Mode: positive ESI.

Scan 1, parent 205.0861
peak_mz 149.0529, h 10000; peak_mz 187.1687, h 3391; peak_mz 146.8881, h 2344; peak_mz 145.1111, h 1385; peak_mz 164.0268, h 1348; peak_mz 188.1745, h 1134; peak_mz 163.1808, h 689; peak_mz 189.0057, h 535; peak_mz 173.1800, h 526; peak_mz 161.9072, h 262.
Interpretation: Reads as inorganic or metal-containing ion. This scan alone may not settle the call. Confidence 0.78. Observed at 3.1 min.

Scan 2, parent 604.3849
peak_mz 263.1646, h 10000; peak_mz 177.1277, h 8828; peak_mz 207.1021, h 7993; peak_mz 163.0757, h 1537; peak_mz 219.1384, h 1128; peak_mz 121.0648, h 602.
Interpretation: Likely Cc1cc(CCC(=O)OCCOCCOCCOC(=O)CCc2cc(C)c(O)c(C(C)(C)C)c2)cc(C(C)(C)C)c1O (C34H50O8, [M+NH4]+). Confidence 0.83. Observed at 3.1 min.
Structure candidates for C34H50O8 [M+NH4]+, most likely first: Cc1cc(CCC(=O)OCCOCCOCCOC(=O)CCc2cc(C)c(O)c(C(C)(C)C)c2)cc(C(C)(C)C)c1O, p=83% | other, p=17%
Peak assignments: 121.0648: C8H9O+ | 163.0757: C10H11O2+ | 177.1277: C12H17O+ | 207.1021: C12H15O3+ | 219.1384: C14H19O2+ | 263.1646: C16H23O3+

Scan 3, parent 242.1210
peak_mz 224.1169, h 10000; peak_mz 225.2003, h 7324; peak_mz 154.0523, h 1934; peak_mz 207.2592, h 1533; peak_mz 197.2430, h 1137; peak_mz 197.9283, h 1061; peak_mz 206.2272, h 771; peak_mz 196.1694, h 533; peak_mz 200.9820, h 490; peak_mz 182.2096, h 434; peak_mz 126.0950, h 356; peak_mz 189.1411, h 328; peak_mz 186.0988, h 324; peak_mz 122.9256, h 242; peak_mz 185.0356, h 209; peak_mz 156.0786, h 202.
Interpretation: Ion formula probably C12H20NO2S+. This scan alone may not settle the call. Much of the strong signal is not assigned to this ion. Observed at 3.1 min.

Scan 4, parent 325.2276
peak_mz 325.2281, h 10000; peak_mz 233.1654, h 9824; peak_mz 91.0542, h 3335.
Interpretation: Likely Denatonium, CC[N+](CC)(CC(=O)Nc1c(C)cccc1C)Cc1ccccc1 (C21H29N2O, [M]+). Confidence 0.90. Observed at 3.2 min.
Structure candidates for C21H29N2O [M]+, most likely first: Denatonium, CC[N+](CC)(CC(=O)Nc1c(C)cccc1C)Cc1ccccc1, p=90% | other, p=10%
Peak assignments: 91.0542: C7H7+ benzyl/tropylium | 233.1654: C14H21N2O+ (loss of C7H8) | 325.2281: precursor

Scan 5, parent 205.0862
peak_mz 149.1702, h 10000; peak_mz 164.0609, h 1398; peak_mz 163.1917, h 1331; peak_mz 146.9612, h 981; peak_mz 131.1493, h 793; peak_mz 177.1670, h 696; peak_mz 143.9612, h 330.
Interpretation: Reads as inorganic or metal-containing ion. This scan alone may not settle the call. Confidence 0.78. Observed at 3.3 min.

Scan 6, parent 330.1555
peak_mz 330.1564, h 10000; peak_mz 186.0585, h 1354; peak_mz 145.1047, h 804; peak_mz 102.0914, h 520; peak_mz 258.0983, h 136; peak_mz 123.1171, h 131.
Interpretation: Formula candidates: C16H28NO2S2+ (score 0.88, explains 100%). The first would be C16H27NO2S2 as [M+H]+. If C16H28NO2S2+: fragment formulas: 258.0983 C12H20NOS2+, 186.0585 C8H12NO2S+, 145.1047 C8H17S+, 123.1171 C9H15+, 102.0914 C5H12NO+. Observed at 3.4 min.

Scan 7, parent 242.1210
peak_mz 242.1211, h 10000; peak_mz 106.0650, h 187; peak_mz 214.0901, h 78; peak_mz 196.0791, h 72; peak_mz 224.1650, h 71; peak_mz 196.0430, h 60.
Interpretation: Ion C12H20NO2S+, likely [M+H]+ of C12H19NO2S; structure open. Confidence 0.84. Observed at 3.4 min.
Peak assignments: 106.0650: C7H8N+ (loss of C5H12O2S) | 196.0791: C10H14NOS+ (loss of C2H6O) | 214.0901: C10H16NO2S+ (loss of C2H4) | 242.1211: precursor

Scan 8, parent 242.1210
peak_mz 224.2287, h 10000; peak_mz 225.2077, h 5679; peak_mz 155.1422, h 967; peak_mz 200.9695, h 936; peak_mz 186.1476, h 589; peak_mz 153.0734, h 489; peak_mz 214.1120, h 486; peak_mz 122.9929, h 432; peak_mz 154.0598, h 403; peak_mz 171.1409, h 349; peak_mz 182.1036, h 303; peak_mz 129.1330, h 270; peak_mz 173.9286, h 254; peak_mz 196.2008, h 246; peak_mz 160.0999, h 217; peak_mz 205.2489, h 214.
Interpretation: Ion formula probably C12H20NO2S+. This scan alone may not settle the call. Much of the strong signal is not assigned to this ion. Observed at 3.4 min.

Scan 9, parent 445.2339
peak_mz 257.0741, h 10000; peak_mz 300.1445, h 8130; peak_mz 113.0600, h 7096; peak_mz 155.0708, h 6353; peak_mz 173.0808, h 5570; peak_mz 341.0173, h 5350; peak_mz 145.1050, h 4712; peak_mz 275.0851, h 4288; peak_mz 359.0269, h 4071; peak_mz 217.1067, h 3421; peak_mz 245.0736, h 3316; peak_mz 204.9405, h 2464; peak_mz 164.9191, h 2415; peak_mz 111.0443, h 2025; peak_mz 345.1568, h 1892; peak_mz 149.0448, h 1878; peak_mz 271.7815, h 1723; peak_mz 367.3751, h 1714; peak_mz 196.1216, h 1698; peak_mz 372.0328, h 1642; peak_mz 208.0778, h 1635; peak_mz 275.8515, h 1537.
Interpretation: Small ions: 155.0708 C8H11O3+, 149.0448 C5H9O5+, 113.0600 C6H9O2+, 111.0443 C6H7O2+. Observed at 3.5 min.

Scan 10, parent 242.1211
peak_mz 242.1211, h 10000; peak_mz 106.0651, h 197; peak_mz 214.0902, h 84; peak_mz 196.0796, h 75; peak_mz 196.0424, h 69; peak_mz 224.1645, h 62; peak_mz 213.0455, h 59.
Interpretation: Ion C12H20NO2S+, likely [M+H]+ of C12H19NO2S; structure open. Class: Benzene and substituted derivatives. This scan alone may not settle the call. Confidence 0.76. Observed at 3.5 min.
Peak assignments: 106.0651: C7H8N+ (loss of C5H12O2S) | 196.0796: C10H14NOS+ (loss of C2H6O) | 214.0902: C10H16NO2S+ (loss of C2H4) | 242.1211: precursor

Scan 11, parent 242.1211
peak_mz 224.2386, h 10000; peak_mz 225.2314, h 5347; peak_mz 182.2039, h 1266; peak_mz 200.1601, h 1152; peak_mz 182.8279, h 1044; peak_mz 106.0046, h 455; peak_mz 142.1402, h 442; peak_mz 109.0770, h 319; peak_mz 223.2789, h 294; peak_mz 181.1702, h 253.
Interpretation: Ion formula probably C12H20NO2S+. This scan alone may not settle the call. Much of the strong signal is not assigned to this ion. Observed at 3.6 min.

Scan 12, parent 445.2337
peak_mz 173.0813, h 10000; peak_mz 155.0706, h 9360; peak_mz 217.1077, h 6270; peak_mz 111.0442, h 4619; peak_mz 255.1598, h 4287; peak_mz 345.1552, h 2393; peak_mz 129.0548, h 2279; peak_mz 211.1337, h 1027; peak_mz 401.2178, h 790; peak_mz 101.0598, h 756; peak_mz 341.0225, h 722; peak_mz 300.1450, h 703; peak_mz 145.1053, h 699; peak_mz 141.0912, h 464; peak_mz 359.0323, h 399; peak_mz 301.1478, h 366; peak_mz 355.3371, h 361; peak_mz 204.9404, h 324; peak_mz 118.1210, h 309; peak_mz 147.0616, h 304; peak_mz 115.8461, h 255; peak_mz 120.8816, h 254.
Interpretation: Formula candidates: C24H33N2O6+ (score 0.47, explains 72%). Small ions: 173.0813 C8H13O4+, 155.0706 C8H11O3+, 129.0548 C6H9O3+, 111.0442 C6H7O2+, 101.0598 C5H9O2+. Observed at 3.6 min.

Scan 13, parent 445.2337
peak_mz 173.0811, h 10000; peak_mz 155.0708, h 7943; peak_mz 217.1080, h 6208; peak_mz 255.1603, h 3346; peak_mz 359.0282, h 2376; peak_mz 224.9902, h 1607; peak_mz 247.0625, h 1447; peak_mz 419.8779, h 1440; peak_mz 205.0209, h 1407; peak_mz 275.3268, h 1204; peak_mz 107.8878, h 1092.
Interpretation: Reads as siloxane background ion. This scan alone may not settle the call. Confidence 0.93. Observed at 3.8 min.

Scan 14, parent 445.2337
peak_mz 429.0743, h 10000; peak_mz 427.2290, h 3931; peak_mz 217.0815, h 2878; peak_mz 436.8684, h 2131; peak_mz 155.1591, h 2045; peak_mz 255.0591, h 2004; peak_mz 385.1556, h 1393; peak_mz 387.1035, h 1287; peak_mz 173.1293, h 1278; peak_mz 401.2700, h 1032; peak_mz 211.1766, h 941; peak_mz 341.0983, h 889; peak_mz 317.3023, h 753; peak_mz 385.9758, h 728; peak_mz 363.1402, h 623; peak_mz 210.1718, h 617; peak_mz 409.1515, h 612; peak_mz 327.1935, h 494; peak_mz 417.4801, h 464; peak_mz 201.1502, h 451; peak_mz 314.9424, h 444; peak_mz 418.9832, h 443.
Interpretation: Reads as siloxane background ion. This scan alone may not settle the call. Confidence 0.93. Observed at 3.8 min.

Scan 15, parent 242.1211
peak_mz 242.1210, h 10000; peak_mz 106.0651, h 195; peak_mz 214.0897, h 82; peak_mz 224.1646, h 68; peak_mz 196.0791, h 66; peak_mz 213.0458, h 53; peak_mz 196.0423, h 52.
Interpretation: Ion C12H20NO2S+, likely [M+H]+ of C12H19NO2S; structure open. Class: Benzene and substituted derivatives. This scan alone may not settle the call. Confidence 0.80. Observed at 3.9 min.
Peak assignments: 106.0651: C7H8N+ (loss of C5H12O2S) | 196.0791: C10H14NOS+ (loss of C2H6O) | 214.0897: C10H16NO2S+ (loss of C2H4) | 242.1210: precursor

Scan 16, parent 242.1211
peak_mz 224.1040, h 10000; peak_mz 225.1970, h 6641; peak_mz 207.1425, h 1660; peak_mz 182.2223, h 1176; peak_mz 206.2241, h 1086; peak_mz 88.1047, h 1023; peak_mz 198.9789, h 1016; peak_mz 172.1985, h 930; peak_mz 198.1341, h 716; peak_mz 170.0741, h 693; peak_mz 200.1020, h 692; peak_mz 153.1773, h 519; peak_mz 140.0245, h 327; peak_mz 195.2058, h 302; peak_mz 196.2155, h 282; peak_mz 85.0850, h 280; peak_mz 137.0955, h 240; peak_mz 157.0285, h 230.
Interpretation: Ion formula probably C12H20NO2S+. This scan alone may not settle the call. Much of the strong signal is not assigned to this ion. Observed at 3.9 min.

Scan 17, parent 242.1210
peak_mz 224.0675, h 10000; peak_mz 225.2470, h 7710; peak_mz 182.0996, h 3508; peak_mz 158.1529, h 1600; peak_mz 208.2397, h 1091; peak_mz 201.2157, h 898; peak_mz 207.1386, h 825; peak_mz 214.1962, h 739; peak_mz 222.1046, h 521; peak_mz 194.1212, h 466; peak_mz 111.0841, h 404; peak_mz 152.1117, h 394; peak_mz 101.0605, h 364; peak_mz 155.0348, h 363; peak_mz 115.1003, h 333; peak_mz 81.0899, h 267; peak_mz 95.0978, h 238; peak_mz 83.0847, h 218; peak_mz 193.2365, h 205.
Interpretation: Ion formula probably C12H20NO2S+. This scan alone may not settle the call. Much of the strong signal is not assigned to this ion. Observed at 4.1 min.

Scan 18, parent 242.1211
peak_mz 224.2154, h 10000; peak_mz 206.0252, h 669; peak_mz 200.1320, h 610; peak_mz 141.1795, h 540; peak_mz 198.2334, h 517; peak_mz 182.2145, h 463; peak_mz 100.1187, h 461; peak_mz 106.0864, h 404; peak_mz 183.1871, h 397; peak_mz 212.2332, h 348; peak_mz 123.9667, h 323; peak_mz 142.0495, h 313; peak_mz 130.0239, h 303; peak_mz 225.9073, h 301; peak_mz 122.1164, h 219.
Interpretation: Ion formula probably C12H20NO2S+. This scan alone may not settle the call. Much of the strong signal is not assigned to this ion. Observed at 4.3 min.

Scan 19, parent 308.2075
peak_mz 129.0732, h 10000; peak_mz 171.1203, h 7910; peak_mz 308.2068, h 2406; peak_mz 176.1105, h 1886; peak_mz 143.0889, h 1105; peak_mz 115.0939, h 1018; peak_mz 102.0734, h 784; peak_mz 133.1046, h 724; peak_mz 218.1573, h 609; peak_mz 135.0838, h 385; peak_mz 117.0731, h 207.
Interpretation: Formula candidates: C15H34NOS2+ (score 0.08, explains 84%). Observed at 4.3 min.

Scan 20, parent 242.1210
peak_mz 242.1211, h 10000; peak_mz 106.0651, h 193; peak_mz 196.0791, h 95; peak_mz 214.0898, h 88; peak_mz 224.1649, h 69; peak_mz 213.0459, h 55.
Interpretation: Ion C12H20NO2S+, likely [M+H]+ of C12H19NO2S; structure open. Confidence 0.82. Observed at 4.4 min.
Peak assignments: 106.0651: C7H8N+ (loss of C5H12O2S) | 196.0791: C10H14NOS+ (loss of C2H6O) | 214.0898: C10H16NO2S+ (loss of C2H4) | 242.1211: precursor

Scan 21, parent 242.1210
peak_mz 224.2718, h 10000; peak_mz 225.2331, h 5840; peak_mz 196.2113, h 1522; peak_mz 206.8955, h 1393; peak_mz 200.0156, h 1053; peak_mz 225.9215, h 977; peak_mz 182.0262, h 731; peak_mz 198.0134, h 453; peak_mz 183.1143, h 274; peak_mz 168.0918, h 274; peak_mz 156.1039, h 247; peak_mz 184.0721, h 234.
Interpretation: Ion formula probably C12H20NO2S+. This scan alone may not settle the call. Much of the strong signal is not assigned to this ion. Observed at 4.4 min.

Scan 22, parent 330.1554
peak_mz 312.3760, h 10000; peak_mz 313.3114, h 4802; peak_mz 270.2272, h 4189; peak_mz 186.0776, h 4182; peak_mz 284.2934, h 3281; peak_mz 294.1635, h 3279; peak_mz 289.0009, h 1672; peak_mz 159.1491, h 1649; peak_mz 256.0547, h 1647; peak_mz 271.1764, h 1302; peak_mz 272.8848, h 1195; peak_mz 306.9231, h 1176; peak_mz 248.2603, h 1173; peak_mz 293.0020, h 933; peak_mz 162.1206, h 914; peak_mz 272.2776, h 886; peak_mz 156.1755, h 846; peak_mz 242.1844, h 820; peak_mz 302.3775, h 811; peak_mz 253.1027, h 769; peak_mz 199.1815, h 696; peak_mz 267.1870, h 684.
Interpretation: Small ions: 159.1491 C8H19N2O+, 156.1755 C10H22N+. Observed at 4.4 min.

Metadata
Organism: Homo sapiens
Instrument: LTQ Orbitrap Velos
This injection: time: 72 h; method: positive ion mode lipidomics, LC-MS/MS; material: cultured cells (lipid extract); treatment: vehicle (DMSO); strain: Huh7 cell line
Data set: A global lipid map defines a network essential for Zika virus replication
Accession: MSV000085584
